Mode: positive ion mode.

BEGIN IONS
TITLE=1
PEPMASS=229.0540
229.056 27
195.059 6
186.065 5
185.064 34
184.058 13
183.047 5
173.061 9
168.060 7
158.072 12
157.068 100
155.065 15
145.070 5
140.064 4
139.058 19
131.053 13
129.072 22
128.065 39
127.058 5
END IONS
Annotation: Neutral losses: CO2 to 185.064. Tentative formulas, best first: C10H13O4S+ 0.48. RT 304 s.

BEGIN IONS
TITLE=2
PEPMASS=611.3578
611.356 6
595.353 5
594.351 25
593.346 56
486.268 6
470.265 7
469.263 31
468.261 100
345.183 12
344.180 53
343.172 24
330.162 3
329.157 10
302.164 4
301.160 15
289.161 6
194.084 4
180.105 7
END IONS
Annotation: Neutral losses: H2O to 593.346. Tentative formulas, best first: C37H47N4O4+ 0.15. RT 308 s.

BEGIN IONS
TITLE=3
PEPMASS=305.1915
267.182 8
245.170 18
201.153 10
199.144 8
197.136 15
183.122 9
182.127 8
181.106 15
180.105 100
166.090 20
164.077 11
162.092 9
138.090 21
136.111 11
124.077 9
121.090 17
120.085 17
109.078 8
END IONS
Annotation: Neutral losses: C2H4O2 to 245.170. RT 311 s.

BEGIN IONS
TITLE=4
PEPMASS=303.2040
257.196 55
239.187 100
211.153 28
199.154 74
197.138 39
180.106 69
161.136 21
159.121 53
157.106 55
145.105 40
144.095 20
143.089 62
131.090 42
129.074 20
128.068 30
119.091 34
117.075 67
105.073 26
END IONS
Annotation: Neutral losses: CH2O2 + H2O to 239.187. RT 330 s.

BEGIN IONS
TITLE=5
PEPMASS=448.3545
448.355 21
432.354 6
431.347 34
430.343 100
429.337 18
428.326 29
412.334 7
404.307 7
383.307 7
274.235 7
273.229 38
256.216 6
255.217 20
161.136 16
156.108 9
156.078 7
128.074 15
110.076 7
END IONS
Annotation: Neutral losses: H2O to 430.343. Tentative formulas, best first: C26H46N3O3+ 0.68. The first would be C26H45N3O3 as [M+H]+. If C26H46N3O3+: main product ions: 430.343 C26H44N3O2+, 412.334 C26H42N3O+, 383.307 C25H39N2O+, 156.078 C6H10N3O2+. RT 331 s.

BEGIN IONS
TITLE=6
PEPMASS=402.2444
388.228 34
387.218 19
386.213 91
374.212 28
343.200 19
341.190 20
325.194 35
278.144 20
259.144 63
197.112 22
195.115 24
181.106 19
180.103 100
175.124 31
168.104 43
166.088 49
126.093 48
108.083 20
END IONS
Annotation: Neutral losses: C2H4 to 374.212. Low-mass fragments fit 126.093 C7H12NO+, 108.083 C7H10N+. RT 337 s.

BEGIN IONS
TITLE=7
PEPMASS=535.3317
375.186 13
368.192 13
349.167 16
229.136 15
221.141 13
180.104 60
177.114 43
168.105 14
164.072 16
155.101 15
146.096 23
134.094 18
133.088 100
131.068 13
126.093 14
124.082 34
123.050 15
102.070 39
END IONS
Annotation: Low-mass fragments fit 126.093 C7H12NO+. RT 337 s.

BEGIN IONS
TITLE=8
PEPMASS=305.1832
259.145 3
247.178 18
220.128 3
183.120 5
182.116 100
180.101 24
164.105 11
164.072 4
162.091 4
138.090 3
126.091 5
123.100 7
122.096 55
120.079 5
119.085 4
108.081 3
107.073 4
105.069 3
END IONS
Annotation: Tentative formulas, best first: C17H25N2O3+ 0.12. RT 342 s.

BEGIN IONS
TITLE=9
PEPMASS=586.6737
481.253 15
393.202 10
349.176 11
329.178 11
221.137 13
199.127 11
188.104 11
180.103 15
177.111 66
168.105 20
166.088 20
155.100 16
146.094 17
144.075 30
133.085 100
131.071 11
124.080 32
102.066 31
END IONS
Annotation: Low-mass fragments fit 144.075 C5H10N3O2+. RT 342 s.

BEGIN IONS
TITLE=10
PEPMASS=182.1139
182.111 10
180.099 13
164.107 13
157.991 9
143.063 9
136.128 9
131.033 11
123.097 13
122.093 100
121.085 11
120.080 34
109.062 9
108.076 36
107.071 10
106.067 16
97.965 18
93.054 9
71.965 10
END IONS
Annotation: Neutral losses: C2H4O2 to 122.093. Low-mass fragments fit 93.054 C3H9O3+. RT 345 s.

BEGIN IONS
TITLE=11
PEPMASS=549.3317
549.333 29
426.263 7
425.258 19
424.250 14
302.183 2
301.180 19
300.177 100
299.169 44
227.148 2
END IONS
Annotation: Tentative composition C32H43N4O4+. What was isolated is the M+2 isotope of that ion. Confidence 0.54. RT 361 s.

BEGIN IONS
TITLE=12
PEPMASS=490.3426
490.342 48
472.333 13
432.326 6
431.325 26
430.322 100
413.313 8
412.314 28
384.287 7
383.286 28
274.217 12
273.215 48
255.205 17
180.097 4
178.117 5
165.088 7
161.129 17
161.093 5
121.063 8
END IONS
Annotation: Neutral losses: H2O to 472.333, C2H4O2 to 430.322. RT 369 s.

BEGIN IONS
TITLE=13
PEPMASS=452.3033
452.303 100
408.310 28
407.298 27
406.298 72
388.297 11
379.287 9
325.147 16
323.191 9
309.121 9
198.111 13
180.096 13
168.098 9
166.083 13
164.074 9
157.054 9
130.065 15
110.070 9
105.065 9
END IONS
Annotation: Neutral losses: CO2 to 408.310, CH2O2 to 406.298. RT 380 s.

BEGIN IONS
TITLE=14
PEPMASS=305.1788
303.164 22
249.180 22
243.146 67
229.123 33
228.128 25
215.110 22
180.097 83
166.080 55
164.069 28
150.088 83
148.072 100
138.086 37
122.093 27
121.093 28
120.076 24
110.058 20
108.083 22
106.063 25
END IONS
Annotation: Low-mass fragments fit 108.083 C7H10N+. RT 387 s.

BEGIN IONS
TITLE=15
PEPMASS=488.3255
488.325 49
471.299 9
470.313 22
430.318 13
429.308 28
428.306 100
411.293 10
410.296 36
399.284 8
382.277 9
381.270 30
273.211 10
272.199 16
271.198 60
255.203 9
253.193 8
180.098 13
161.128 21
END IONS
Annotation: Neutral losses: H2O to 470.313, C2H4O2 to 428.306. RT 389 s.

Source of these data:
Species: Homo sapiens
Instrument: maXis
Study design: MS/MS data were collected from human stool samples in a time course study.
Material: stool
Method: maXis instrument, MS/MS
Study: Human Stool Study from Human Stool
